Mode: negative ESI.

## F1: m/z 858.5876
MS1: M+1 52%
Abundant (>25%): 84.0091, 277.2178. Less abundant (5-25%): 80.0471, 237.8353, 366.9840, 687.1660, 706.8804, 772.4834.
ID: A weak lead: PC 36:3;O, C44H82NO9P, [M+CH3COO]-. (p = 0.55). RT 1004 s. Energy setting: 30.
Fragment ions: 84.0091: C3H2NO2-; 277.2178: C18H29O2-

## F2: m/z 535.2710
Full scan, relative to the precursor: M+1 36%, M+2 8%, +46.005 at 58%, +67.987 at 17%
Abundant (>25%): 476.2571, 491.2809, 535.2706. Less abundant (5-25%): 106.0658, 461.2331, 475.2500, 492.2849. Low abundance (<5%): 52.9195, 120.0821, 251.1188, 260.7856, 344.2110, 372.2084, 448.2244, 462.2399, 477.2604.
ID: Neutral losses: CO2 to 491.2809, C2H4O2 to 475.2500. RT 897 s. Energy setting: 30.

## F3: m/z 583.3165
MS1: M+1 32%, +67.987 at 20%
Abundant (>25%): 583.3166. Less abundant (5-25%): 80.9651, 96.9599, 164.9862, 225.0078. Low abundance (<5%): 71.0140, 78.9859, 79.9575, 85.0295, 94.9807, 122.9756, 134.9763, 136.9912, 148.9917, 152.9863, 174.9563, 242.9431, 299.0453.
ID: A weak lead: SQMG 18:0, C27H52O11S, [M-H]-. (p = 0.52). RT 1084 s. Energy setting: 30.
Fragment ions: 71.0140: C3H3O2-; 78.9859: CH3O2S-; 80.9651: HO3S-; 85.0295: C4H5O2-; 94.9807: CH3O3S-; 96.9599: HO4S-; 122.9756: C2H3O4S-; 134.9763: C3H3O4S-; 136.9912: C3H5O4S-; 148.9917: C4H5O4S-; 152.9863: C3H5O5S-; 164.9862: C4H5O5S-; 225.0078: C6H9O7S-; 583.3166: C27H51O11S- (precursor)

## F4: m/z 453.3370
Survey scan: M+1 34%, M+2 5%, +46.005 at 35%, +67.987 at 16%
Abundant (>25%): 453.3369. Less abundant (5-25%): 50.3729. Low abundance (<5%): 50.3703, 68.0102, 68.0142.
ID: Ion formula probably C30H45O3-. This ion alone may not settle the call. RT 902 s. Energy setting: 30.

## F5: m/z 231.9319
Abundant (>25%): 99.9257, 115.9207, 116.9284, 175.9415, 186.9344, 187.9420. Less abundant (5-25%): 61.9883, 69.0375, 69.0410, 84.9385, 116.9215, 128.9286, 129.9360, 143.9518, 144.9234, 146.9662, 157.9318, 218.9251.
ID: Reads as inorganic or metal-containing ion. (p = 0.80). RT 1160 s. Energy setting: 30.

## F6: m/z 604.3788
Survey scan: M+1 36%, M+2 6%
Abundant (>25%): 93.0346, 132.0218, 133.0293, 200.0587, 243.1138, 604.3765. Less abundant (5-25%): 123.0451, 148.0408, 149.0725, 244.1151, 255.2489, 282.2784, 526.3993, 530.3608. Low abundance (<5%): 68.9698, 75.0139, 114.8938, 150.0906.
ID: No annotation. RT 883 s. Energy setting: 30.

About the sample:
Mass spectrometer: Thermo Scientific Q Exactive Plus
